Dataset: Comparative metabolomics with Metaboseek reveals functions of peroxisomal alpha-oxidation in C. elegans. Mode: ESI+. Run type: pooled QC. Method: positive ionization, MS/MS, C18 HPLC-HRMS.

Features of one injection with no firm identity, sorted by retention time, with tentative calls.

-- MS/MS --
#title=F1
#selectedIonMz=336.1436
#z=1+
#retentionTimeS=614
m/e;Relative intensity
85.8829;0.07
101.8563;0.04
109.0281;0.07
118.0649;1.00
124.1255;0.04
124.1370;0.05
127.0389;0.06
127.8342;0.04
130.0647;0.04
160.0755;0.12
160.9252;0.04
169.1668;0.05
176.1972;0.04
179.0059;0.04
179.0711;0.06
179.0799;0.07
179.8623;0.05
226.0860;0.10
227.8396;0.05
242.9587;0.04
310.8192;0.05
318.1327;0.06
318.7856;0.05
Ion C17H22NO6+, likely [M+H]+ of C17H21NO6; structure open.
Peak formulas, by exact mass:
- 318.1327 C17H20NO5+ loss of H2O
- 226.0860 C14H12NO2+
- 160.0755 C10H10NO+
- 130.0647 C9H8N+
- 127.0389 C6H7O3+
- 118.0649 C8H8N+
- 109.0281 C6H5O2+

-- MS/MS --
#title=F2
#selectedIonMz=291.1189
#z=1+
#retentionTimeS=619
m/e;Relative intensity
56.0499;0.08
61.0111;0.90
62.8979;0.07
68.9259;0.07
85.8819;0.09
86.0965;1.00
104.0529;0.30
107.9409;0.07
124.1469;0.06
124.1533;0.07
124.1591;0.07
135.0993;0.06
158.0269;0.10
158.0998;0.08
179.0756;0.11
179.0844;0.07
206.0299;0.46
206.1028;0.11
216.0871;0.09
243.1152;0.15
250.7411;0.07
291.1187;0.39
Best ion formula, uncertain: C12H23N2O2S2+.
Peak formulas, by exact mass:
- 291.1187 precursor
- 243.1152 C11H19N2O2S+ loss of CH4S
- 216.0871 C10H18NS2+ loss of C2H5NO2
- 206.1028 C9H20NS2+ loss of C3H3NO2
- 206.0299 C7H12NO2S2+ loss of C5H11N
- 179.0844 C6H15N2O2S+
- 179.0756 C10H13NS+•
- 158.0998 C8H16NS+
- 158.0269 C6H8NO2S+
- 104.0529 C4H10NS+
- 86.0965 C5H12N+
- 61.0111 C2H5S+
- 56.0499 C3H6N+

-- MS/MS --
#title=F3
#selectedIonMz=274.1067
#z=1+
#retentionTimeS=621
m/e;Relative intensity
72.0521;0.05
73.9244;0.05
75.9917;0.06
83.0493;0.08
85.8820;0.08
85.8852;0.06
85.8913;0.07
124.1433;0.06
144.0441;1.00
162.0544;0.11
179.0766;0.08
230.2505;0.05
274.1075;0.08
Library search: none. Ranked ion formulas (unconfirmed): C15H16NO4+ 0.90. Top candidate: [M+H]+ of C15H15NO4. If C15H16NO4+: fragment formulas: 162.0544 C9H8NO2+, 144.0441 C9H6NO+, 83.0493 C5H7O+.

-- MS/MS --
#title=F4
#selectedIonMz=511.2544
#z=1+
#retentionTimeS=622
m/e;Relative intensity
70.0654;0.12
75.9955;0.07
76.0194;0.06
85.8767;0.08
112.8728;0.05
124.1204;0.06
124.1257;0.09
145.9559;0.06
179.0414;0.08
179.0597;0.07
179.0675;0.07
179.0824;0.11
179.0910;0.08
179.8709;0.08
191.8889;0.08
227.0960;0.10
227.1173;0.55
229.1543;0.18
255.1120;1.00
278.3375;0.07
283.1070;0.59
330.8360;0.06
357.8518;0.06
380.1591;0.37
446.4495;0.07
Best ion formula, uncertain: C27H35N4O6+.
Peak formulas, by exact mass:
- 380.1591 C21H22N3O4+
- 283.1070 C16H15N2O3+
- 255.1120 C15H15N2O2+
- 229.1543 C11H21N2O3+
- 227.1173 C14H15N2O+
- 179.0910 C7H15O5+
- 179.0597 C12H7N2+
- 70.0654 C4H8N+

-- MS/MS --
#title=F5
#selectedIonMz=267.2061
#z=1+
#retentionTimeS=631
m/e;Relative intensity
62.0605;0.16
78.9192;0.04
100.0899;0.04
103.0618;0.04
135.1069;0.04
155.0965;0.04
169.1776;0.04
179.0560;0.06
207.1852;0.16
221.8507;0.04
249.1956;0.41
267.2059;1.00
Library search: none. Formula: undetermined. Mass differences fit H2O to 249.1956, C2H4O2 to 207.1852.

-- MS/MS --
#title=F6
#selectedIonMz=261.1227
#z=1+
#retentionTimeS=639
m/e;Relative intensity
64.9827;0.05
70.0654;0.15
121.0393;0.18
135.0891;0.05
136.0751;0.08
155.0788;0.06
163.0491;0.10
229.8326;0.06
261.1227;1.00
[M+H]+ of C14H16N2O3; a weak lead is cyclo(tyrosyl-prolyl), O=C1NC(Cc2ccc(O)cc2)C(=O)N2CCCC12 or something close to it.
Candidates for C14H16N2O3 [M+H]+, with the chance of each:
- cyclo(tyrosyl-prolyl), O=C1NC(Cc2ccc(O)cc2)C(=O)N2CCCC12 (0.61)
- other (0.39)
Peak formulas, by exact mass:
- 261.1227 precursor
- 163.0491 C8H7N2O2+ loss of C6H10O
- 136.0751 C8H10NO+
- 121.0393 C6H5N2O+
- 70.0654 C4H8N+

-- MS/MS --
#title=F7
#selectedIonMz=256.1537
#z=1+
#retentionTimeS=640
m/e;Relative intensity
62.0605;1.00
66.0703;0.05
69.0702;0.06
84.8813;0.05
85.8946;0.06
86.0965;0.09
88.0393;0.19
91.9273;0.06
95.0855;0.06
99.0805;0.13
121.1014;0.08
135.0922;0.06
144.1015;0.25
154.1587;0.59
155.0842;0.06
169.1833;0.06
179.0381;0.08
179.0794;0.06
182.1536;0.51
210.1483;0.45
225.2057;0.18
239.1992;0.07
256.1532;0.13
Ion C13H22NO4+, likely [M+H]+ of C13H21NO4; structure open.
Peak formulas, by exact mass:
- 256.1532 precursor
- 210.1483 C12H20NO2+ loss of CH2O2
- 182.1536 C11H20NO+ loss of C2H2O3
- 154.1587 C10H20N+
- 144.1015 C7H14NO2+
- 121.1014 C9H13+
- 99.0805 C6H11O+
- 95.0855 C7H11+
- 88.0393 C3H6NO2+
- 86.0965 C5H12N+
- 69.0702 C5H9+
- 62.0605 C2H8NO+

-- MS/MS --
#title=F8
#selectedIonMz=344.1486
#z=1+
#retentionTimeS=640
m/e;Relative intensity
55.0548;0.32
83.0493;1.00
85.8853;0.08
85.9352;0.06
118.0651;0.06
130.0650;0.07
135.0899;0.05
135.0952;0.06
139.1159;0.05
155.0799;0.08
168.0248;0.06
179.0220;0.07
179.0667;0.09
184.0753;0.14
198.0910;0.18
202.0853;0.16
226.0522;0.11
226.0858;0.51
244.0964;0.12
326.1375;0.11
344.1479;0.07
Best ion formula, uncertain: C19H22NO5+.
Candidates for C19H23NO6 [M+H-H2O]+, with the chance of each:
- CC=C(C)C(=O)OCC1OC(n2ccc3ccccc32)C(O)C(O)C1O (0.30)
- other (0.70)
Peak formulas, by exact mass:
- 344.1479 precursor
- 326.1375 C19H20NO4+ loss of H2O
- 244.0964 C14H14NO3+
- 226.0858 C14H12NO2+
- 202.0853 C12H12NO2+
- 198.0910 C13H12NO+
- 184.0753 C12H10NO+
- 130.0650 C9H8N+
- 118.0651 C8H8N+
- 83.0493 C5H7O+
- 55.0548 C4H7+
